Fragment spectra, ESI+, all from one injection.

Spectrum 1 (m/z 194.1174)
194.1176; 100% C11H16NO2+ (precursor) / 135.0440; 54% C8H7O2+ (loss of C3H9N) / 58.0656; 17% C3H8N+ / 107.0490; 3% C7H7O+ (loss of C4H9NO) / 89.0598; 2% / 136.0476; 2% / 151.0521; 1% / 131.0362; 1% / 123.0201; 1% / 159.0671; 1% / 56.9653; 1% / 122.0308; 1% / 166.0863; 1% / 59.0734; 1%
What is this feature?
Tentatively (4-carboxyphenyl)methyl-trimethylazanium, C[N+](C)(C)Cc1ccc(C(=O)O)cc1 (C11H16NO2, [M]+). (p = 0.57). It comes off at 5.2 min.
Candidates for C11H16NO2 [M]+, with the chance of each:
(4-carboxyphenyl)methyl-trimethylazanium, C[N+](C)(C)Cc1ccc(C(=O)O)cc1, p=57%
(3-carboxyphenyl)methyl-trimethylazanium, C[N+](C)(C)Cc1cccc(C(=O)O)c1, p=6%
something else, p=37%

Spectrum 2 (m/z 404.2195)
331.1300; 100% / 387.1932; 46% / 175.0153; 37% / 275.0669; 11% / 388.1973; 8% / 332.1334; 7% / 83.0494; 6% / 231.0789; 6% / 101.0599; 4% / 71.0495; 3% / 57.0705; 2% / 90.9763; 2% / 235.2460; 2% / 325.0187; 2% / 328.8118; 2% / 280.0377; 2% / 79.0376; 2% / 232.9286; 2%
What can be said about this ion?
Reads as metal adduct ion. (p = 0.57). It comes off at 5.4 min.

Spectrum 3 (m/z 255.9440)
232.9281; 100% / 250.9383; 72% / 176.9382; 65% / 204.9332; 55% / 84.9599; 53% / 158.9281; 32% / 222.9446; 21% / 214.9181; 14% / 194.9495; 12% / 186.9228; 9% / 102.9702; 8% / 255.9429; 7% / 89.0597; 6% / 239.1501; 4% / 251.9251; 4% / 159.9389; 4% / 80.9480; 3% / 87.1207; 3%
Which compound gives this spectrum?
Reads as inorganic or metal-containing ion. (p = 0.80). It comes off at 5.4 min.

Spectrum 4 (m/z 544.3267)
162.1126; 100% C7H16NO3+ / 337.2523; 21% C24H33O+ / 490.2947; 19% C31H40NO4+ (loss of 3 H2O) / 209.1330; 10% C16H17+ / 236.0923; 9% C12H14NO4+ / 72.0812; 6% C4H10N+ / 86.0966; 6% C5H12N+ / 64.9778; 5% / 89.0596; 5% / 319.2417; 4% C24H31+ / 194.9349; 4% / 491.3020; 4% C28H43O7+ (loss of C3H3N) / 227.1434; 4% C16H19O+ / 129.1022; 4% / 70.0654; 4% / 103.0392; 4% / 199.1484; 4% / 262.9228; 3%
What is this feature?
Ion C31H46NO7+, likely [M+H]+ of C31H45NO7; structure open. Class: Steroids and steroid derivatives. A better scan would help confirm this. (p = 0.84). It comes off at 5.2 min.
Candidates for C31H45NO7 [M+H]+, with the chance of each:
CC(CCC(=O)Nc1ccc(O)c(C(=O)O)c1)C1CCC2C3C(O)CC4CC(O)CCC4(C)C3CC(O)C12C (in silico), p=15%
something else, p=85%

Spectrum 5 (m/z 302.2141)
165.1638; 100% C12H21+ / 189.1639; 59% C14H21+ / 109.1014; 57% C8H13+ / 95.0854; 41% C7H11+ / 81.0700; 39% C6H9+ / 207.1748; 35% C14H23O+ (loss of C2H9NOS) / 90.9767; 29% / 83.0857; 12% C6H11+ / 133.1011; 11% C10H13+ / 119.0858; 10% C9H11+ / 285.1866; 10% / 256.8841; 9% / 147.1163; 9% C11H15+ / 123.1174; 9% C9H15+ / 67.0547; 8% C5H7+ / 84.0813; 8% C5H10N+ / 69.0699; 7% C5H9+ / 137.0965; 7% C9H13O+
What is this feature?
Tentative composition C16H32NO2S+. (p = 0.81). It comes off at 5.2 min.

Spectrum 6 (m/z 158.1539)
158.1540; 100% C9H20NO+ (precursor) / 102.0913; 41% C5H12NO+ (loss of C4H8) / 90.9766; 23% / 57.0703; 10% C4H9+ / 128.9506; 7% / 125.0026; 7% / 55.9349; 6% / 146.9611; 5% / 112.1117; 4% C7H14N+ (loss of C2H6O) / 153.9558; 3% / 135.9451; 3% / 117.9594; 2% / 125.9610; 2% / 97.0076; 2% / 64.9776; 2% / 106.9918; 2% / 88.9683; 2% / 90.9477; 2%
Best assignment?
Ion C9H20NO+, likely [M+H]+ of C9H19NO; structure open. (p = 0.89). It comes off at 5.4 min.
Candidates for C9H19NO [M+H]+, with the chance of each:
3-methyl-N-(2-methylpropyl)butanamide, CC(C)CNC(=O)CC(C)C, p=6%
N-(2-methylpropyl)pentanamide, CCCCC(=O)NCC(C)C, p=6%
N,N-dibutylformamide, CCCCN(C=O)CCCC, p=5%
something else, p=83%

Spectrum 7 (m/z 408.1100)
408.1094; 100% C18H19N5NaO3S+ (precursor) / 90.9767; 51% / 70.0654; 36% C4H8N+ / 80.9479; 29% / 72.0811; 28% C4H10N+ / 110.0710; 15% C5H8N3+ / 129.1019; 12% C6H13N2O+ / 84.0808; 11% C5H10N+ / 74.0603; 8% C3H8NO+ / 120.0803; 8% C8H10N+ / 220.9346; 8% / 136.0751; 7% C8H10NO+ / 366.0687; 7% / 397.7330; 6% / 95.9507; 6%
Which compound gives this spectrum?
Ion C18H19N5NaO3S+, likely [M+Na]+ of C18H19N5O3S; structure open. Class: Benzene and substituted derivatives. This ion alone may not settle the call. (p = 0.93). It comes off at 5.1 min.

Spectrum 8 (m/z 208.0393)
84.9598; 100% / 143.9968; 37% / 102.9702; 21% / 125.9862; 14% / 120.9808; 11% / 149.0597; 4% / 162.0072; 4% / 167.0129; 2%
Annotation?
Probably not a sample metabolite as such: calcium adduct ion, CaC7H10N3O2+. (p = 0.80). It comes off at 5.1 min.

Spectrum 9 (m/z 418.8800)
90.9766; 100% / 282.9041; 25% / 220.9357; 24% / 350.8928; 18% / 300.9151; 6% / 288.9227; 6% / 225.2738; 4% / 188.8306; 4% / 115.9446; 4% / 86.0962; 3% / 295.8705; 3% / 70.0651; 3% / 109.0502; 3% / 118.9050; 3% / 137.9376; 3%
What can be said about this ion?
Reads as inorganic or metal-containing ion. (p = 0.80). It comes off at 5.4 min.

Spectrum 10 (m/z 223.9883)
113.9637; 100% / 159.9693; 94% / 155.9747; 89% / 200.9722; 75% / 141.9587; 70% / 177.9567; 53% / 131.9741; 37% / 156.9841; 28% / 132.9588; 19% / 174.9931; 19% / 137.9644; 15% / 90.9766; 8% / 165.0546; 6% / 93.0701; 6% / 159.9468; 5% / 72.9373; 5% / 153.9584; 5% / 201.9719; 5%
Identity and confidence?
Reads as inorganic or metal-containing ion. (p = 0.80). It comes off at 5.1 min.

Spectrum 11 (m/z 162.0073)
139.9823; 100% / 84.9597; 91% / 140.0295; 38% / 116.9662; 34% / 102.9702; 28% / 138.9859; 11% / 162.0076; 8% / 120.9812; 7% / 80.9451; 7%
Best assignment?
Reads as inorganic or metal-containing ion. (p = 0.80). It comes off at 5.2 min.

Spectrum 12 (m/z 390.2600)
149.0234; 100% C8H5O3+ / 235.0729; 29% / 331.1877; 20% C18H28NaO4+ (loss of C3H9N) / 85.0284; 18% C4H5O2+ / 167.0337; 17% C8H7O4+ / 71.0857; 14% C5H11+ / 156.0118; 7% / 57.0703; 5% C4H9+ / 236.0772; 5% / 108.0439; 4% C6H6NO+ / 315.0298; 4% / 86.0963; 4% / 209.0080; 3% / 92.0490; 3% / 74.0604; 3% / 88.8914; 3% / 79.9176; 3% / 64.9780; 3%
Annotation?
Probably CAR 14:2, C21H37NO4, as [M+Na]+. This ion alone may not settle the call. (p = 0.84). It comes off at 5.3 min.

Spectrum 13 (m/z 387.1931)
331.1302; 100% C17H19N2O5+ (loss of C4H8) / 175.0155; 72% / 115.0866; 29% C5H11N2O+ / 83.0493; 18% C5H7O+ / 275.0684; 12% / 387.1921; 12% C21H27N2O5+ (precursor) / 231.0782; 10% / 71.0495; 10% C4H7O+ / 70.0653; 9% C4H8N+ / 57.0703; 8% C4H9+ / 101.0599; 7% C5H9O2+ / 332.1342; 6% / 116.0706; 4% C5H10NO2+ / 227.0474; 4% / 369.3095; 2% / 176.0201; 1% / 84.0445; 1%
What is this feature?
Tentative composition C21H27N2O5+. (p = 0.75). It comes off at 5.4 min.

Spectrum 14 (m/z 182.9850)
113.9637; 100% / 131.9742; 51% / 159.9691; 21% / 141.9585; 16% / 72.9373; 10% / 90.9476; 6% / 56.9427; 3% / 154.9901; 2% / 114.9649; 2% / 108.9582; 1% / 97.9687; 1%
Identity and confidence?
Reads as inorganic or metal-containing ion. (p = 0.80). It comes off at 5.2 min.

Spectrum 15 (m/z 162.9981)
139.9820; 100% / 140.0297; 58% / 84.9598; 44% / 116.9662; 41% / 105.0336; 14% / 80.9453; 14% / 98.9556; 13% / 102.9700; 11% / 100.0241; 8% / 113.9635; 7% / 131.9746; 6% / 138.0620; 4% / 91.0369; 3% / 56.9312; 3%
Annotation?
Reads as inorganic or metal-containing ion. (p = 0.80). It comes off at 5.0 min.

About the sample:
Source: Homo sapiens
Instrument: Q Exactive
Preparation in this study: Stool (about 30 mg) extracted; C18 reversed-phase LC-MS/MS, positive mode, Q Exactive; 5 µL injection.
Clinical group: inflammatory bowel disease
Method: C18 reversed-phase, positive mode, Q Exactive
Material: feces
Project: SEED - Hyperbaric
Keywords: stool
Repository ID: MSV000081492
